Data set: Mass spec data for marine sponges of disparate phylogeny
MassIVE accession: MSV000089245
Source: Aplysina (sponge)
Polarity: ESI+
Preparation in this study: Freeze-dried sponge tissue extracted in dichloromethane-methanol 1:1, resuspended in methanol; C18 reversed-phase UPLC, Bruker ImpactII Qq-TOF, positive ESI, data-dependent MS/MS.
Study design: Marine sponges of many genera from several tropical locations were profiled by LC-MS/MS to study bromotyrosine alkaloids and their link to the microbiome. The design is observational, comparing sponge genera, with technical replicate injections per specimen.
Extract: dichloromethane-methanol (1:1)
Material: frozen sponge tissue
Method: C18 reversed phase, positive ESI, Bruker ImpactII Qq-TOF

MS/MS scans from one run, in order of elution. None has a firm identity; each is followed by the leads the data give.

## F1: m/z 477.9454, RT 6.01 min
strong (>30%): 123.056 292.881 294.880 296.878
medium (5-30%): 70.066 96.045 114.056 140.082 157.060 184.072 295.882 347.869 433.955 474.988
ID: By mass alone: 157.060 C6H9N2O3+, 140.082 C6H10N3O+, 123.056 C6H7N2O+.

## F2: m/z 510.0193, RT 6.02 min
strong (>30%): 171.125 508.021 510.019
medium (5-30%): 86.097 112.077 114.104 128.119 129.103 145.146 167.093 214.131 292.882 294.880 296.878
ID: Not annotated.

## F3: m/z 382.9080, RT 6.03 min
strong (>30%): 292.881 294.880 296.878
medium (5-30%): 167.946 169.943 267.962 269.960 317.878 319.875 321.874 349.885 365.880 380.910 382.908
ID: Likely inorganic or metal-containing ion.

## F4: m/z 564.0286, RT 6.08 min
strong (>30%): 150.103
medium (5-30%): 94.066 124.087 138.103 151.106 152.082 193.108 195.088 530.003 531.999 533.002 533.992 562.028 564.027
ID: By mass alone: 152.082 C7H10N3O+, 150.103 C8H12N3+, 138.103 C7H12N3+, 124.087 C6H10N3+.

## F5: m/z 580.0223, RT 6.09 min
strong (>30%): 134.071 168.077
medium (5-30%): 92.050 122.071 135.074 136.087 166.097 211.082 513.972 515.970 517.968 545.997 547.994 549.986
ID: By mass alone: 168.077 C7H10N3O2+, 166.097 C8H12N3O+, 136.087 C7H10N3+, 134.071 C7H8N3+, 122.071 C6H8N3+.

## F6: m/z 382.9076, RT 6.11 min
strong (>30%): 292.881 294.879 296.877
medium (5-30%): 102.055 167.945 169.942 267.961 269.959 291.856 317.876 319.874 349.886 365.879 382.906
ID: Likely inorganic or metal-containing ion.

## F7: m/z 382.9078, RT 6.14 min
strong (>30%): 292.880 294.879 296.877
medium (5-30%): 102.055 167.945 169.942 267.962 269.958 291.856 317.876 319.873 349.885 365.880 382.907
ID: Likely inorganic or metal-containing ion.

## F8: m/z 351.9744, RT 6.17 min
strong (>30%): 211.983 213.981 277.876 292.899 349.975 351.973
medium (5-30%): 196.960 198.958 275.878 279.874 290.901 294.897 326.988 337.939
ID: Likely inorganic or metal-containing ion.

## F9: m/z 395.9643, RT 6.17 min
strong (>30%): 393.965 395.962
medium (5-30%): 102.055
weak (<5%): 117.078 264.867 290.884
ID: Likely inorganic or metal-containing ion.

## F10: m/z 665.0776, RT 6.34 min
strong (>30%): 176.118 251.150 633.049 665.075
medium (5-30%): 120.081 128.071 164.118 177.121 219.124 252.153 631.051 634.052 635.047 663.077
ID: By mass alone: 164.118 C9H14N3+, 128.071 C6H10NO2+, 120.081 C8H10N+.

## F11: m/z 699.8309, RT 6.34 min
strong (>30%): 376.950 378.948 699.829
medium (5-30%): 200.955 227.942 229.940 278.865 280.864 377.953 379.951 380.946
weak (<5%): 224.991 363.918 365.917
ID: Likely inorganic or metal-containing ion.

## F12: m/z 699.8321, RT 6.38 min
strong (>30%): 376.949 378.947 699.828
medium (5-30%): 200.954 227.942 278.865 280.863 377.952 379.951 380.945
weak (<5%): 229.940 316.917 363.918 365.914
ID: Likely inorganic or metal-containing ion.

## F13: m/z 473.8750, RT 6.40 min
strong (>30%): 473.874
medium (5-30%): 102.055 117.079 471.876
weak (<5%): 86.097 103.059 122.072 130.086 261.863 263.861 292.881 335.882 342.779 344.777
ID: By mass alone: 130.086 C6H12NO2+, 102.055 C4H8NO2+.

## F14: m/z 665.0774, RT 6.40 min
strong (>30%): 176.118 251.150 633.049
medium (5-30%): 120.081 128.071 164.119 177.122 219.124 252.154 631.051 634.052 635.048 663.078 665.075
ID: Losses from the precursor: CH4O to 633.049. By mass alone: 128.071 C6H10NO2+, 120.081 C8H10N+.

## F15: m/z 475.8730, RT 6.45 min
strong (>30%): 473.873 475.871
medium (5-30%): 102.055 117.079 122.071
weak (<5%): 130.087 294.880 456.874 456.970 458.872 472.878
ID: By mass alone: 122.071 C6H8N3+, 102.055 C4H8NO2+.

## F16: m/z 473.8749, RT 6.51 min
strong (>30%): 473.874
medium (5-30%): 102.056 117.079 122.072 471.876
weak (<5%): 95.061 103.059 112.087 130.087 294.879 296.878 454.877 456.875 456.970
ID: By mass alone: 112.087 C5H10N3+.

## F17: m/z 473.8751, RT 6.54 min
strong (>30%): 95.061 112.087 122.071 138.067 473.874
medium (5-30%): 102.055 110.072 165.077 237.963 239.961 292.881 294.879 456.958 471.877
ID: By mass alone: 138.067 C6H8N3O+, 122.071 C6H8N3+, 110.072 C5H8N3+.

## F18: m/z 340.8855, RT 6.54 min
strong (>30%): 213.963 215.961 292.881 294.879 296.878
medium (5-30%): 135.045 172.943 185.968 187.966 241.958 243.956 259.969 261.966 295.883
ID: Likely inorganic or metal-containing ion.

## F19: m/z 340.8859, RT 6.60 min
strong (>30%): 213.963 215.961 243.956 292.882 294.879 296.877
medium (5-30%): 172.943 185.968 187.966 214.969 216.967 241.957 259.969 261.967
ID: Likely inorganic or metal-containing ion.

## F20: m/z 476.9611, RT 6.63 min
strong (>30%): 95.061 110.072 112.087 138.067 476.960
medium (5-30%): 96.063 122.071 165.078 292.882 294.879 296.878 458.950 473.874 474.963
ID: By mass alone: 122.071 C6H8N3+, 112.087 C5H10N3+, 110.072 C5H8N3+. Possible markers: 110.072 (histidine immonium).

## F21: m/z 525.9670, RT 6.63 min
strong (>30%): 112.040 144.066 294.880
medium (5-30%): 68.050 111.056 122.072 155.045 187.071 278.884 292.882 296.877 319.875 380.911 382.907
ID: By mass alone: 155.045 C6H7N2O3+, 144.066 C6H10NO3+, 112.040 C5H6NO2+, 111.056 C5H7N2O+.

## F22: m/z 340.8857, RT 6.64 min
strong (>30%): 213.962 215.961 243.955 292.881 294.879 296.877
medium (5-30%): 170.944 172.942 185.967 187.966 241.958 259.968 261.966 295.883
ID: Likely inorganic or metal-containing ion.

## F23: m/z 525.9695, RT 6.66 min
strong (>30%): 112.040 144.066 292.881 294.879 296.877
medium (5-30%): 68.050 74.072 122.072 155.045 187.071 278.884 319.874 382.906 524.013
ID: By mass alone: 155.045 C6H7N2O3+, 144.066 C6H10NO3+, 122.072 C6H8N3+, 112.040 C5H6NO2+.

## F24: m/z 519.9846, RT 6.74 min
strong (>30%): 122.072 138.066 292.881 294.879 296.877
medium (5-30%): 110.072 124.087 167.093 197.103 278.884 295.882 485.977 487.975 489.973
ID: Losses from the precursor: CH2O to 489.973. By mass alone: 167.093 C7H11N4O+, 138.066 C6H8N3O+, 124.087 C6H10N3+, 122.072 C6H8N3+, 110.072 C5H8N3+. Possible markers: 110.072 (histidine immonium).

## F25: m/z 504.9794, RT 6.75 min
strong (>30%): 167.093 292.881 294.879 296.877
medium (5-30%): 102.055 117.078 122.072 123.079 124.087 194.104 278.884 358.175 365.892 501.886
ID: By mass alone: 167.093 C7H11N4O+, 124.087 C6H10N3+, 102.055 C4H8NO2+.

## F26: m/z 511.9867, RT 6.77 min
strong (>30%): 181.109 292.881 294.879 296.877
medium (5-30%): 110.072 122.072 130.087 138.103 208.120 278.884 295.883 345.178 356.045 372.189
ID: By mass alone: 138.103 C7H12N3+, 122.072 C6H8N3+.

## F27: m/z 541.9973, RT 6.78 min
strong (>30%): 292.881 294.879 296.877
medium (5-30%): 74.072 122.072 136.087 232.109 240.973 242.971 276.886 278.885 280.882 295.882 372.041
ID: By mass alone: 136.087 C7H10N3+, 122.072 C6H8N3+.

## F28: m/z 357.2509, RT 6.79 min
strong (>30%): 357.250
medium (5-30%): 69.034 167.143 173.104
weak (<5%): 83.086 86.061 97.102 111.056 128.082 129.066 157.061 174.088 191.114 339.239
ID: Losses from the precursor: H2O to 339.239. By mass alone: 174.088 C6H12N3O3+, 129.066 C5H9N2O2+, 128.082 C5H10N3O+.

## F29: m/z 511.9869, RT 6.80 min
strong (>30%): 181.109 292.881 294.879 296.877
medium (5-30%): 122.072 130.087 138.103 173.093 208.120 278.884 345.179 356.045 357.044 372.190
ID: By mass alone: 122.072 C6H8N3+.
